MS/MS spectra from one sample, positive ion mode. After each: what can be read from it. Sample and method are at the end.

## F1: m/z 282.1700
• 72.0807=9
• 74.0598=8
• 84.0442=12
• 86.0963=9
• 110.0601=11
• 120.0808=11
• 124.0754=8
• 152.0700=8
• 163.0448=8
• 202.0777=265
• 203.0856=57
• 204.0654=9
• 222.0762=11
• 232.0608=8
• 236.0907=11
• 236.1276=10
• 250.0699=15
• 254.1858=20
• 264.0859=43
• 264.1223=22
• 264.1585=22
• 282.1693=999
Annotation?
Ion formula probably C15H24NO4+. This spectrum alone may not be enough to confirm it. RT = 132 s

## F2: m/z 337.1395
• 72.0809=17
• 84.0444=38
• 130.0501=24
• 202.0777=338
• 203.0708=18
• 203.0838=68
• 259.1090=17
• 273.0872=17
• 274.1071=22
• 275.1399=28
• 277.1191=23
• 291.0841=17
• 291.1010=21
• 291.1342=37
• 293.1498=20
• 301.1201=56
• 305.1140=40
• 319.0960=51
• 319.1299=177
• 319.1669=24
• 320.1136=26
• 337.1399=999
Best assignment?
Ion formula probably C16H21N2O6+. A better scan would help confirm this. RT = 133 s

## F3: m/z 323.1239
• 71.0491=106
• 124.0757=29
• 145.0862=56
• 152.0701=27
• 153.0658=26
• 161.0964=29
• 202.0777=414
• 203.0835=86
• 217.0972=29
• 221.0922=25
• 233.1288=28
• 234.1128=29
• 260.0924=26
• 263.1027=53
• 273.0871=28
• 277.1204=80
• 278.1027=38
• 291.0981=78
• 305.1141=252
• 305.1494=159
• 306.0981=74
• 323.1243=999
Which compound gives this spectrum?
Ion formula probably C15H19N2O6+. RT = 135 s

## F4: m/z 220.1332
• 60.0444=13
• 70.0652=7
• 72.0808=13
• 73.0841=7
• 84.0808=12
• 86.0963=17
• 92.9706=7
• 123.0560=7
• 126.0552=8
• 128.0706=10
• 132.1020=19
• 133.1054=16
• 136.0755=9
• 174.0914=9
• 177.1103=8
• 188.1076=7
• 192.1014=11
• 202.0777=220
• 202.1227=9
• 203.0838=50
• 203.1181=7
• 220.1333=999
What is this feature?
The ion is C13H18NO2+. Another ion of the same compound would help confirm this. RT = 131 s

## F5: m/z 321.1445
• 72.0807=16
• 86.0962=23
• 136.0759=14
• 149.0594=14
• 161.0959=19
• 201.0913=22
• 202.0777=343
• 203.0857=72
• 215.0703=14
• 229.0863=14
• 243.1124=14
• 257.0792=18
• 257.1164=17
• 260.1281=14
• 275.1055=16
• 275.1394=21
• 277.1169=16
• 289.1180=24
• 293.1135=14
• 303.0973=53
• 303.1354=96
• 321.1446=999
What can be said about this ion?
Ion formula probably C16H21N2O5+. This spectrum alone may not be enough to confirm it. RT = 134 s

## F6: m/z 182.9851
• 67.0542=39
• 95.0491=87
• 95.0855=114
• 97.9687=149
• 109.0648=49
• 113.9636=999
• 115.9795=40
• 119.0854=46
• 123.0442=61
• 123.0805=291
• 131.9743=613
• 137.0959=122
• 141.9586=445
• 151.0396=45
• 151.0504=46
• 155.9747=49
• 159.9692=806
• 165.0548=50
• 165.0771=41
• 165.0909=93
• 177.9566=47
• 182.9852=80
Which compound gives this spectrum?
Likely inorganic or metal-containing ion. A better scan would help confirm this. RT = 134 s

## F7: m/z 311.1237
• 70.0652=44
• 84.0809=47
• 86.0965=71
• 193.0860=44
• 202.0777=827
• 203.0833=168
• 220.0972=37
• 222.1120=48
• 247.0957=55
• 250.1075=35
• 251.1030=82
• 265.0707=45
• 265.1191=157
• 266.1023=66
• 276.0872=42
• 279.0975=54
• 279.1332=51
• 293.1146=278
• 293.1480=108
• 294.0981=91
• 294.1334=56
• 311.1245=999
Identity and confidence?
Ion formula probably C14H19N2O6+. This spectrum alone may not be enough to confirm it. RT = 134 s

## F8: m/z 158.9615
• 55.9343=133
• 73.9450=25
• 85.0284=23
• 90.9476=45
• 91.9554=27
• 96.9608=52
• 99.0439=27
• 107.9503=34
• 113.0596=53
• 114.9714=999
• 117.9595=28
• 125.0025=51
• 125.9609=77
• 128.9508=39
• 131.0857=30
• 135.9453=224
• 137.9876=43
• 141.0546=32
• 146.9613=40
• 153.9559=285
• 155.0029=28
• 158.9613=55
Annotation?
Likely inorganic or metal-containing ion. RT = 132 s

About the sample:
Listed for the study as a whole: Synechococcus, environmental samples
MS platform: Orbitrap Exploris 480
Material: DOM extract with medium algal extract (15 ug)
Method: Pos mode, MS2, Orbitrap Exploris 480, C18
Project: DOM Interlab Ring Trial LCMS - Lab 26
